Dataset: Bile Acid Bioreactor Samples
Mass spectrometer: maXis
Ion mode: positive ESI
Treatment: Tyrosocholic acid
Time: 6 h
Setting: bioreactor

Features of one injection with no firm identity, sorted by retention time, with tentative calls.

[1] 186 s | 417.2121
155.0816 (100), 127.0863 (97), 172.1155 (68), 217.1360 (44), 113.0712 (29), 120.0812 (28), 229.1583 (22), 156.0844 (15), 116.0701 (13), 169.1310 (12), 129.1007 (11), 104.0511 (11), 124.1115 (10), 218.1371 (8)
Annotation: C21H29N4O5+; most likely C21H28N4O5 as [M+H]+. No structure assigned. A better scan would help confirm this.
Structure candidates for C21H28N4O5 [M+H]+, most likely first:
NCC(=O)N1CCCC1C(=O)NC(Cc1ccccc1)C(=O)N1CCCC1C(=O)O (in silico) (15%)
none of these (85%)
Fragment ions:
104.0511 C7H6N+
113.0712 C5H9N2O+
116.0701 C5H10NO2+
120.0812 C8H10N+
124.1115 C8H14N+
127.0863 C6H11N2O+
129.1007 C6H13N2O+
155.0816 C7H11N2O2+
217.1360 C13H17N2O+
229.1583 C16H21O+

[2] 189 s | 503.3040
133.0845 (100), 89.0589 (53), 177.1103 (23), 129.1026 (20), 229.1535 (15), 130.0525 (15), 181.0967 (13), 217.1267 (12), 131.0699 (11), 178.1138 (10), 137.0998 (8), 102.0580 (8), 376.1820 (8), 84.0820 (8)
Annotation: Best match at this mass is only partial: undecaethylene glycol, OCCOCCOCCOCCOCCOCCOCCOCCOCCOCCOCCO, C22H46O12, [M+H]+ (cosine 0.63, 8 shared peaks). No formula scored well. Small ions: 89.0589 C4H9O2+, 84.0820 C5H10N+. Possible markers: 89.0589 (polyethylene glycol unit).

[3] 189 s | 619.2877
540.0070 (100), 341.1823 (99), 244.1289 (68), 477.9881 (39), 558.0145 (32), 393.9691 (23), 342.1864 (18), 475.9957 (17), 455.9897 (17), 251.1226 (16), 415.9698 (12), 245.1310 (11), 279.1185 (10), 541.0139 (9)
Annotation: C29H43N6O7S+; most likely C29H42N6O7S as [M+H]+. No structure assigned. Some main peaks are unassigned, so the spectrum may be mixed.

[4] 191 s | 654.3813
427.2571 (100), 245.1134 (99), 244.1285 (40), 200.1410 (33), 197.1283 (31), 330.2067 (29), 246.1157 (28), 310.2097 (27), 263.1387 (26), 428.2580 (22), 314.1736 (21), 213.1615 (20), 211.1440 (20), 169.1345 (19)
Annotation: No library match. No formula scored well.

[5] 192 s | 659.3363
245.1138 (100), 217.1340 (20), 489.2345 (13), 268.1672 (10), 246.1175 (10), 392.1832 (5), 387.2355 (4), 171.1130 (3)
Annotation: [M+H]+ of C32H46N6O9; probably CC(NC(=O)C(N)C(C)C)C(=O)N1CCCC1C(=O)NC(Cc1ccccc1)C(=O)N1CCCC1C(=O)NC(CCC(=O)O)C(=O)O or a near isomer. Class: Carboxylic acids and derivatives.
Structure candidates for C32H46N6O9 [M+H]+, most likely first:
CC(NC(=O)C(N)C(C)C)C(=O)N1CCCC1C(=O)NC(Cc1ccccc1)C(=O)N1CCCC1C(=O)NC(CCC(=O)O)C(=O)O (80%)
none of these (20%)
Fragment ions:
217.1340 C13H17N2O+

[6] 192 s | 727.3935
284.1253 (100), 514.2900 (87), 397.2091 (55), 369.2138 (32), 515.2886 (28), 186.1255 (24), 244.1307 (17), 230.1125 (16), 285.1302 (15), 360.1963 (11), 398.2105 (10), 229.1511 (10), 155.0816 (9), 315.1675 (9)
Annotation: Ion formula probably C32H55N8O11+.
Fragment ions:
155.0816 C7H11N2O2+

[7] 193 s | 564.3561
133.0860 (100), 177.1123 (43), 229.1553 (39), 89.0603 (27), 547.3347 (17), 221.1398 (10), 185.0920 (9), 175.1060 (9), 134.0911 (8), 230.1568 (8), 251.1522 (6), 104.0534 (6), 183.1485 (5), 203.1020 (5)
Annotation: Likely dodecaethylene glycol, OCCOCCOCCOCCOCCOCCOCCOCCOCCOCCOCCOCCO (C24H50O13, [M+NH4]+). Class: Organooxygen compounds.
Structure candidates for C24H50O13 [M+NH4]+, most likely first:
dodecaethylene glycol, OCCOCCOCCOCCOCCOCCOCCOCCOCCOCCOCCOCCO (82%)
none of these (18%)
Fragment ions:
89.0603 C4H9O2+ (*CCOCCO)
133.0860 C6H13O3+ (*CCOCCOCCO)
177.1123 C8H17O4+ (*CCOCCOCCOCCO)
221.1398 C10H21O5+ (*CCOCCOCCOCCOCCO)
547.3347 C24H51O13+ (loss of NH3)

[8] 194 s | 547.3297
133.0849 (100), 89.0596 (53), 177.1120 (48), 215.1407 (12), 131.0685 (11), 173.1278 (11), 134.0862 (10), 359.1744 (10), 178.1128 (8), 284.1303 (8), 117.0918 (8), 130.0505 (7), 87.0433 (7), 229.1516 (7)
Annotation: Likely dodecaethylene glycol, OCCOCCOCCOCCOCCOCCOCCOCCOCCOCCOCCOCCO (C24H50O13, [M+H]+). Class: Organooxygen compounds.
Structure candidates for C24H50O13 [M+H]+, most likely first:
dodecaethylene glycol, OCCOCCOCCOCCOCCOCCOCCOCCOCCOCCOCCOCCO (84%)
none of these (16%)
Fragment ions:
87.0433 C4H7O2+
89.0596 C4H9O2+ (*CCOCCO)
117.0918 C6H13O2+
131.0685 C6H11O3+
133.0849 C6H13O3+ (*CCOCCOCCO)
177.1120 C8H17O4+ (*CCOCCOCCOCCO)
215.1407 C15H19O+

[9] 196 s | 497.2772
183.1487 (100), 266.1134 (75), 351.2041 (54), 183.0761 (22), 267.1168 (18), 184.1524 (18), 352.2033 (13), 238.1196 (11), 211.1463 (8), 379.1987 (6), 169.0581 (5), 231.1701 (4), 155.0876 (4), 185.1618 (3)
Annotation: C23H38N5O7+; most likely C23H37N5O7 as [M+H]+. No structure assigned. The selected precursor is its M+1 isotope peak.

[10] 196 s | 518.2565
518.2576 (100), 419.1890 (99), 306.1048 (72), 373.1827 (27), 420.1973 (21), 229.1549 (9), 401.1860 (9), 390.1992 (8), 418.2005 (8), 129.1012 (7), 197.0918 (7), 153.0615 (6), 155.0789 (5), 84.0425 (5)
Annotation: C23H37N5NaO7+; most likely C23H37N5O7 as [M+Na]+. No structure assigned. A better scan would help confirm this.
Fragment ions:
129.1012 C6H13N2O+
418.2005 C21H28N3O6+
518.2576 C23H37N5NaO7+ (precursor)

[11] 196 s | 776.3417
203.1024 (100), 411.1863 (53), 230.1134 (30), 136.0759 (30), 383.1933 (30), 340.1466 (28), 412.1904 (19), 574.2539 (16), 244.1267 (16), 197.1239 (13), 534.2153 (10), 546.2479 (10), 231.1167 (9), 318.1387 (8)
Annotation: C35H50N7O13+; most likely C35H49N7O13 as [M+H]+. No structure assigned. A better scan would help confirm this.
Fragment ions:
136.0759 C8H10NO+
197.1239 C5H17N4O4+

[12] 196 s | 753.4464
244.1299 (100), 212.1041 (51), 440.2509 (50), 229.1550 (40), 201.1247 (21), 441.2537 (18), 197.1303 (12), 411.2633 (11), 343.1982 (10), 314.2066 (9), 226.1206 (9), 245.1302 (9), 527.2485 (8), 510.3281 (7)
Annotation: C35H61N8O10+; most likely C35H60N8O10 as [M+H]+. No structure assigned.
Fragment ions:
201.1247 C9H17N2O3+
212.1041 C9H14N3O3+
229.1550 C11H21N2O3+
527.2485 C22H35N6O9+

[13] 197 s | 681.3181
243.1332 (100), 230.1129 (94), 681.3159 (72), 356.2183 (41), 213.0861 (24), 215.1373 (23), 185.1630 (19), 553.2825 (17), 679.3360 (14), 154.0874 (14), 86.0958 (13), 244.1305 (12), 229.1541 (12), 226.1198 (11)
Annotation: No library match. No formula scored well. Small ions: 86.0958 C5H12N+.

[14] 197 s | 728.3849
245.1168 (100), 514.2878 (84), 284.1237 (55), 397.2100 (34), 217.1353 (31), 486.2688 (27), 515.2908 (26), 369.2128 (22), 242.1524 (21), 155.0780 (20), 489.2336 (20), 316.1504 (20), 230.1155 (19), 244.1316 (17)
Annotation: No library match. No formula scored well.

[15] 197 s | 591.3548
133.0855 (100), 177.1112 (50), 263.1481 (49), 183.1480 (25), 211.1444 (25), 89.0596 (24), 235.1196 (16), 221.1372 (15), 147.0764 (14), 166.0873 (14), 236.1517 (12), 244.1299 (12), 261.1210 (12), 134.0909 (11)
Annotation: Likely HO-PEG13-OH, OCCOCCOCCOCCOCCOCCOCCOCCOCCOCCOCCOCCOCCO (C26H54O14, [M+H]+). A better scan would help confirm this.
Structure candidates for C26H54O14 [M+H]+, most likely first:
HO-PEG13-OH, OCCOCCOCCOCCOCCOCCOCCOCCOCCOCCOCCOCCOCCO (79%)
none of these (21%)
Fragment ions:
89.0596 C4H9O2+ (*CCOCCO)
133.0855 C6H13O3+ (*CCOCCOCCO)
177.1112 C8H17O4+ (*CCOCCOCCOCCO)
221.1372 C10H21O5+ (*CCOCCOCCOCCOCCO)
235.1196 C10H19O6+
263.1481 C12H23O6+

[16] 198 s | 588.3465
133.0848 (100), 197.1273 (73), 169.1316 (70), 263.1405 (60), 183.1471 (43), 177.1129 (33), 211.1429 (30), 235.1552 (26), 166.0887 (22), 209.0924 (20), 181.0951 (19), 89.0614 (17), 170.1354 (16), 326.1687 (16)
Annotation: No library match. No formula scored well. Small ions: 89.0614 C4H9O2+. Possible markers: 89.0614 (polyethylene glycol unit).

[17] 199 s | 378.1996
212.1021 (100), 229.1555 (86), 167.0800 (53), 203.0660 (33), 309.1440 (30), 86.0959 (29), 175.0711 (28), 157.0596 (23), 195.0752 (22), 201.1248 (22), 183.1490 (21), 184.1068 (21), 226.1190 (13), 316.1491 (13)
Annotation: Probably not a sample metabolite as such: magnesium adduct ion, MgC18H30N2O5+.

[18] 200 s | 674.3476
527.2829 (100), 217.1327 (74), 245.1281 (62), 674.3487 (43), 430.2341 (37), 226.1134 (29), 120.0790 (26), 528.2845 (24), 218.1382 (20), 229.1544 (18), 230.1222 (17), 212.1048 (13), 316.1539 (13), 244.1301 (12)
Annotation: [M+H]+ of C32H47N7O9; a weak lead is CC(C)C(NC(=O)C(CO)NC(=O)C(CCC(N)=O)NC(=O)C1CCCN1C(=O)C1CCCN1C(=O)C(N)Cc1ccccc1)C(=O)O or something close to it. Class: Polypeptides.
Structure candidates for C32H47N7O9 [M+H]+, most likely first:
CC(C)C(NC(=O)C(CO)NC(=O)C(CCC(N)=O)NC(=O)C1CCCN1C(=O)C1CCCN1C(=O)C(N)Cc1ccccc1)C(=O)O (70%)
none of these (30%)
Fragment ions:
120.0790 C8H10N+
217.1327 C13H17N2O+
226.1134 C5H16N5O5+
229.1544 C11H21N2O3+
245.1281 C14H17N2O2+
674.3487 C32H48N7O9+ (precursor)

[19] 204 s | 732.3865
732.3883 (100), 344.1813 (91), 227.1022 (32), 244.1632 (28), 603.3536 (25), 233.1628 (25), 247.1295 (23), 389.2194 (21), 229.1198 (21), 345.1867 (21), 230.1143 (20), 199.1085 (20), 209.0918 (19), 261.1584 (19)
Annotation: C35H54N7O10+; most likely C35H53N7O10 as [M+H]+. No structure assigned.
Fragment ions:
199.1085 C9H15N2O3+
209.0918 C10H13N2O3+
244.1632 C11H22N3O3+
732.3883 C35H54N7O10+ (precursor)

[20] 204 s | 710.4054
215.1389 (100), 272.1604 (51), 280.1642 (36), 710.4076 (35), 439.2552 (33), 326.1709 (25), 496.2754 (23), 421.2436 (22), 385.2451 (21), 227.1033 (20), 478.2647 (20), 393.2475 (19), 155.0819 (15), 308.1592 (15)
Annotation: [M+H]+ of C33H55N7O10; a weak lead is CC(C)CC(NC(=O)C(NC(=O)C1CCCN1C(=O)C(N)CCC(=O)O)C(C)C)C(=O)NCC(=O)N1CCCC1C(=O)NC(C(=O)O)C(C)C or something close to it. Class: Polypeptides.
Structure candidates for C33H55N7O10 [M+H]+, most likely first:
CC(C)CC(NC(=O)C(NC(=O)C1CCCN1C(=O)C(N)CCC(=O)O)C(C)C)C(=O)NCC(=O)N1CCCC1C(=O)NC(C(=O)O)C(C)C (66%)
none of these (34%)
Fragment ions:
155.0819 C7H11N2O2+
215.1389 C10H19N2O3+
710.4076 C33H56N7O10+ (precursor)

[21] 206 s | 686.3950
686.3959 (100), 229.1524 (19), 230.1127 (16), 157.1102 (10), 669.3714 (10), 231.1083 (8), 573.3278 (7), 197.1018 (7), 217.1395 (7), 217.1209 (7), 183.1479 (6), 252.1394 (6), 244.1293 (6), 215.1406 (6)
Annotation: [M+H]+ of C33H51N9O7; a weak lead is CCC(C)C(NC(=O)C1CCCN1C(=O)C(Cc1ccccc1)NC(=O)C1CCCN1C(=O)CNC(=O)C(N)CCCNC(=N)N)C(=O)O or something close to it. Class: Polypeptides. A better scan would help confirm this.
Structure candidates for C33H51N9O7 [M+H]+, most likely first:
CCC(C)C(NC(=O)C1CCCN1C(=O)C(Cc1ccccc1)NC(=O)C1CCCN1C(=O)CNC(=O)C(N)CCCNC(=N)N)C(=O)O (64%)
none of these (36%)
Fragment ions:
183.1479 C10H19N2O+
217.1395 C7H17N6O2+
669.3714 C33H49N8O7+ (loss of NH3)
686.3959 C33H52N9O7+ (precursor)

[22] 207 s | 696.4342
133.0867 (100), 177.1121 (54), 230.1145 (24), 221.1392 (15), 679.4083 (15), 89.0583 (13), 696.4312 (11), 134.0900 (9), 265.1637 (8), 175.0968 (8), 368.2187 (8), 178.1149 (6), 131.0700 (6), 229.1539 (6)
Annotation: Likely HO-PEG15-OH, OCCOCCOCCOCCOCCOCCOCCOCCOCCOCCOCCOCCOCCOCCOCCO (C30H62O16, [M+NH4]+). Class: Organooxygen compounds.
Structure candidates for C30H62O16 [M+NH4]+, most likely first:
HO-PEG15-OH, OCCOCCOCCOCCOCCOCCOCCOCCOCCOCCOCCOCCOCCOCCOCCO (70%)
none of these (30%)
Fragment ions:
89.0583 C4H9O2+ (*CCOCCO)
131.0700 C6H11O3+
133.0867 C6H13O3+ (*CCOCCOCCO)
175.0968 C8H15O4+
177.1121 C8H17O4+ (*CCOCCOCCOCCO)
221.1392 C10H21O5+ (*CCOCCOCCOCCOCCO)
265.1637 C12H25O6+ (*CCOCCOCCOCCOCCOCCO)
679.4083 C30H63O16+ (loss of NH3)
696.4312 C30H66NO16+ (precursor)

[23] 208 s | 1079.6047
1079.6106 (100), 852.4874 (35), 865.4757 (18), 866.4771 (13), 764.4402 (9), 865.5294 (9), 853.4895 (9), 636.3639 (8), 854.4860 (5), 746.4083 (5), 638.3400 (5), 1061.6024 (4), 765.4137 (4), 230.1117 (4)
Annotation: Ion formula probably C49H83N12O15+. A better scan would help confirm this.
Fragment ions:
1061.6024 C49H81N12O14+ (loss of H2O)
1079.6106 C49H83N12O15+ (precursor)

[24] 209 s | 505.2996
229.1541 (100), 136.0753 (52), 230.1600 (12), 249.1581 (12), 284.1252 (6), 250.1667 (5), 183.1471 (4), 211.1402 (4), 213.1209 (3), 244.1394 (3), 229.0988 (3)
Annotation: [M+H]+ of C26H40N4O6; a weak lead is CCC(C)C(NC(=O)C1CCCN1C(=O)C(NC(=O)C(N)Cc1ccc(O)cc1)C(C)CC)C(=O)O or something close to it.
Structure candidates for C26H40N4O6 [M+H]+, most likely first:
CCC(C)C(NC(=O)C1CCCN1C(=O)C(NC(=O)C(N)Cc1ccc(O)cc1)C(C)CC)C(=O)O (38%)
CCC(C)C(NC(=O)C1CCCN1C(=O)C(CC(C)C)NC(=O)C(N)Cc1ccc(O)cc1)C(=O)O (in silico) (3%)
CCC(C)C(NC(=O)C(N)Cc1ccc(O)cc1)C(=O)N1CCCC1C(=O)NC(CC(C)C)C(=O)O (in silico) (3%)
none of these (56%)
Fragment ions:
136.0753 C8H10NO+
183.1471 C10H19N2O+
229.1541 C11H21N2O3+
250.1667 C11H24NO5+

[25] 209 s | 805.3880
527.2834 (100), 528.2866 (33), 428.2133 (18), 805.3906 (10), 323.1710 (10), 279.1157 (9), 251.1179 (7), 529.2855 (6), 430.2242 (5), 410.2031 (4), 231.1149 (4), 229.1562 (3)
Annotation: C37H57N8O10S+; most likely C37H56N8O10S as [M+H]+. No structure assigned.
Structure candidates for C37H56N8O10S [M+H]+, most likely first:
CSCCC(N)C(=O)NC(Cc1ccccc1)C(=O)N1CCCC1C(=O)N1CCCC1C(=O)NC(CCC(N)=O)C(=O)NC(CO)C(=O)NC(C(=O)O)C(C)C (in silico) (21%)
none of these (79%)

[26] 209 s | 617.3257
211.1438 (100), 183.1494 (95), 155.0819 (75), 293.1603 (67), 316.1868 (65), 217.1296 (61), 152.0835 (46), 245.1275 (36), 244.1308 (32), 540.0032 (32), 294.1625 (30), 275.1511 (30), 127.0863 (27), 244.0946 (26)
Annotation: Ion formula probably C30H45N6O8+.
Fragment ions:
127.0863 C6H11N2O+
155.0819 C7H11N2O2+
183.1494 C10H19N2O+
211.1438 C11H19N2O2+
217.1296 C8H17N4O3+
245.1275 C14H17N2O2+

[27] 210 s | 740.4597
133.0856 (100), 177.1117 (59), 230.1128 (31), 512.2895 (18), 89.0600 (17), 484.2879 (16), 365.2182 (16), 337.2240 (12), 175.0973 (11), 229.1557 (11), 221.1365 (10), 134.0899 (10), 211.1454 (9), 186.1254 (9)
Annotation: [M+NH4]+ of C32H66O17; best candidate, uncertain: HO-PEG16-OH, OCCOCCOCCOCCOCCOCCOCCOCCOCCOCCOCCOCCOCCOCCOCCOCCO.
Structure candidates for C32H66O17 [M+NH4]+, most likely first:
HO-PEG16-OH, OCCOCCOCCOCCOCCOCCOCCOCCOCCOCCOCCOCCOCCOCCOCCOCCO (63%)
none of these (37%)
Fragment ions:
89.0600 C4H9O2+
133.0856 C6H13O3+
175.0973 C8H15O4+
177.1117 C8H17O4+
221.1365 C10H21O5+
337.2240 C16H33O7+
365.2182 C17H33O8+

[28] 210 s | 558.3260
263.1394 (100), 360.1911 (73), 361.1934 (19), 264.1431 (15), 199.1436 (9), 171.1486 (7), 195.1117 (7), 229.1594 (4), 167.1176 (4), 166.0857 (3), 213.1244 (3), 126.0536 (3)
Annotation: [M+H]+ of C29H43N5O6; probably CC(C)C(N)C(=O)NC(C(=O)N1CCCC1C(=O)N1CCCC1C(=O)NC(Cc1ccccc1)C(=O)O)C(C)C or a near isomer. Class: Polypeptides.
Structure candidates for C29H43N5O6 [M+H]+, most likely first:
CC(C)C(N)C(=O)NC(C(=O)N1CCCC1C(=O)N1CCCC1C(=O)NC(Cc1ccccc1)C(=O)O)C(C)C (77%)
none of these (23%)
Fragment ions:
171.1486 C9H19N2O+
195.1117 C10H15N2O2+
199.1436 C10H19N2O2+
263.1394 C14H19N2O3+

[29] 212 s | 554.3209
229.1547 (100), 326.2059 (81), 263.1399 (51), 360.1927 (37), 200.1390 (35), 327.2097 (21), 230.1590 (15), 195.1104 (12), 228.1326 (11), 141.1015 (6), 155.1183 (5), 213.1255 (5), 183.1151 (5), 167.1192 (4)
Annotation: Ion formula probably C26H44N5O8+.
Fragment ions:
141.1015 C7H13N2O+
155.1183 C8H15N2O+
167.1192 C9H15N2O+
183.1151 C14H15+
200.1390 C9H18N3O2+
229.1547 C11H21N2O3+
